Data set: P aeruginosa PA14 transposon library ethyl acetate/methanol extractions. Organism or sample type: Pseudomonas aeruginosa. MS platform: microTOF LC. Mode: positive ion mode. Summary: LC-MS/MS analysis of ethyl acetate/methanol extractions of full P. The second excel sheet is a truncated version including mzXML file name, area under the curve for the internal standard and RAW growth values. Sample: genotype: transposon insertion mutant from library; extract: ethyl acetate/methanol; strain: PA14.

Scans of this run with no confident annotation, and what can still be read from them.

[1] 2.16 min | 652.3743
182.104, 6%
183.146, 6%
207.099, 6%
208.109, 11% C10H14N3O2+
209.093, 10% C10H13N2O3+
217.120, 30%
276.179, 8%
314.174, 100%
315.178, 9%
321.203, 9%
322.182, 14%
339.198, 26%
427.248, 11%
634.368, 8%
Annotation: Ion C30H50N7O9+, likely [M+H]+ of C30H49N7O9; structure open. Likely class: Polypeptides. A better scan would help confirm this.
Ranked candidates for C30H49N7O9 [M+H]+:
  11% CC(C)CC(NC(=O)C1CCCN1C(=O)C(N)CCC(N)=O)C(=O)N1CCCC1C(=O)N1CCCC1C(=O)NC(C(=O)O)C(C)O (in silico)
  89% none of these

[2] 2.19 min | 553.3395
147.077, 9% C5H11N2O3+
169.136, 9%
183.152, 16%
195.084, 6%
197.137, 5%
199.116, 5%
211.146, 27%
212.111, 14%
227.105, 6%
229.151, 6%
244.132, 100% C15H18NO2+
245.133, 13%
310.220, 5%
440.251, 6%
Annotation: Ion formula probably C26H45N6O7+. A better scan would help confirm this.

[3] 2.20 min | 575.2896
120.084, 24%
215.145, 23% C15H19O+
217.129, 85% C8H17N4O3+
218.145, 17%
226.123, 52% C15H16NO+
227.107, 21%
245.125, 50% C9H17N4O4+
314.148, 20%
330.158, 23%
331.161, 39%
332.164, 17%
410.209, 21% C23H28N3O4+
428.215, 100%
447.233, 20%
Annotation: Tentatively NC(=O)CCC(NC(=O)C1CCCN1C(=O)C1CCCN1C(=O)C(N)Cc1ccccc1)C(=O)NC(CO)C(=O)O or a related isomer (C27H38N6O8, [M+H]+). Likely class: Polypeptides. A better scan would help confirm this.
Ranked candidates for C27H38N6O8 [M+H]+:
  64% NC(=O)CCC(NC(=O)C1CCCN1C(=O)C1CCCN1C(=O)C(N)Cc1ccccc1)C(=O)NC(CO)C(=O)O
  36% none of these
